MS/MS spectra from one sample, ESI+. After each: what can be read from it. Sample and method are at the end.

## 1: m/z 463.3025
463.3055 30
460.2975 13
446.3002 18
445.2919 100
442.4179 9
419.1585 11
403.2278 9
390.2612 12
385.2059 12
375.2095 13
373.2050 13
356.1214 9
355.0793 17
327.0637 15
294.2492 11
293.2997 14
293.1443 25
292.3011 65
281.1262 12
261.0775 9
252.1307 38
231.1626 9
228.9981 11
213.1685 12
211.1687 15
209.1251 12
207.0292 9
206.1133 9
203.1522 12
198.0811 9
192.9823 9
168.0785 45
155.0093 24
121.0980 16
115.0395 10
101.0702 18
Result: Formula candidates: C22H43N2O8+, score 0.17. Mass differences fit H2O to 445.2919. By mass alone: 115.0395 C5H7O3+, 101.0702 C4H9N2O+. RT = 6.3 min

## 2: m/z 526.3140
524.3930 11
510.3586 9
497.1695 10
421.2788 15
402.0042 7
355.2951 11
354.2850 8
342.3060 41
341.3079 100 C21H41O3+ (C3H8NO6P lost)
341.2660 16
339.2938 11
308.2914 8
268.2744 11
267.2684 13 C18H35O+
229.1438 10 C12H21O4+
229.1220 13
229.0096 14 C5H10O8P+
216.2022 12
216.1467 11
215.2087 9
207.2122 9 C15H27+
207.1413 15
206.0384 8
184.0710 28
184.0445 14
179.0651 9
174.8333 9
157.1076 7
137.1364 9
116.0386 10
109.1013 10 C8H13+
107.0515 10
106.0668 10
99.0808 11 C6H11O+
97.0998 9
95.0739 15
Result: Likely the lipid LPS 18:0 (C24H48NO9P, [M+H]+). (p = 0.75). RT = 6.4 min

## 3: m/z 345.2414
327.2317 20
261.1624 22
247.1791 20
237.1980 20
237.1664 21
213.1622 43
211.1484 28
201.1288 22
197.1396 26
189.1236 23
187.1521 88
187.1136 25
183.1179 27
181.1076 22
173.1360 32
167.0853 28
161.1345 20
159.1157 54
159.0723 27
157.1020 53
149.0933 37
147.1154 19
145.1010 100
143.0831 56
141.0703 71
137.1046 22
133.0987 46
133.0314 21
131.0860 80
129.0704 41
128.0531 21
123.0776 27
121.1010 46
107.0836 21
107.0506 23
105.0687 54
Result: The ion is C22H33O3+. RT = 6.4 min

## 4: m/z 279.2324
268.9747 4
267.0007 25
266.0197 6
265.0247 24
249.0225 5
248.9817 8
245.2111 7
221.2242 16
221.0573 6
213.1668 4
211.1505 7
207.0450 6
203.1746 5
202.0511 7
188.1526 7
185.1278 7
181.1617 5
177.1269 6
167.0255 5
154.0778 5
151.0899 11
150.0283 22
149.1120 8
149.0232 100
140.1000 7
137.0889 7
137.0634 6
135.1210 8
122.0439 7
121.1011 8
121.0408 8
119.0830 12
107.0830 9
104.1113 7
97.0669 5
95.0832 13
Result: Tentative composition C18H31O2+. Some main peaks are unassigned, so the spectrum may be mixed. RT = 6.5 min

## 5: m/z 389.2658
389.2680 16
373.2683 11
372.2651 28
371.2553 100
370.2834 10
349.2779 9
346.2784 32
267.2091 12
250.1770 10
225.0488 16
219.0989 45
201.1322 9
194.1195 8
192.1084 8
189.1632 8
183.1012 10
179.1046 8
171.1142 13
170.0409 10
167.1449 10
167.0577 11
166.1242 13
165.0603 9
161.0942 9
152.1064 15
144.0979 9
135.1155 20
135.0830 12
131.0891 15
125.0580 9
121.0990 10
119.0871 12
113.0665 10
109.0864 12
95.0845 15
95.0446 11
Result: Mass differences fit H2O to 371.2553. By mass alone: 166.1242 C10H16NO+. RT = 6.7 min

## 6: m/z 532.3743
474.2996 30
473.2974 100 C23H47NaO6P+ (C3H9N lost)
471.2834 16
385.2079 6
164.9922 4 C2H7NaO5P+
146.9850 8 C4H4O4P+
104.1063 13 C5H14NO+
Result: Likely the lipid LPC O-18:0 (C26H56NO6P, [M+Na]+). (p = 0.75). RT = 6.7 min

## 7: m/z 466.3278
466.3279 5 C23H49NO6P+ (precursor)
464.7967 4
446.1751 5
392.2943 11 C20H43NO4P+ (C3H6O2 lost)
391.1571 5
313.3251 9
312.3241 31 C20H42NO+ (C3H7O5P lost)
295.3162 21
294.3137 100 C20H40N+ (C3H9O6P lost)
277.1200 4
270.1036 4
268.2239 5
175.0654 5
156.0832 4
155.0098 11 C3H8O5P+
109.1046 4
98.9862 11
Result: Tentatively the lipid LPE O-18:1 (C23H48NO6P, [M+H]+). A better scan would help confirm this. (p = 0.67). RT = 6.8 min

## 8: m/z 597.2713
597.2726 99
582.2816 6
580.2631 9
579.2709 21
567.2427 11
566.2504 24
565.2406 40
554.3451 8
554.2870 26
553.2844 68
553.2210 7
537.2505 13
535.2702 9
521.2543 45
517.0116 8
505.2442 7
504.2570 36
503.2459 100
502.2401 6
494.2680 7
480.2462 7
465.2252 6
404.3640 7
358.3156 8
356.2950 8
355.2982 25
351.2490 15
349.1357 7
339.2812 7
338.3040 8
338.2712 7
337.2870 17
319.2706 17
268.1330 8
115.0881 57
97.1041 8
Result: Mass differences fit CO2 to 553.2844, C2H4O2 to 537.2505. RT = 6.9 min

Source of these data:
Source: Oculina patagonica
Instrument: maXis
This injection: setting: 28 °C; material: coral tissue; method: C18 reversed phase, ESI positive, maXis Q-TOF; treatment: coral with the two vibrios in the same membrane
Title: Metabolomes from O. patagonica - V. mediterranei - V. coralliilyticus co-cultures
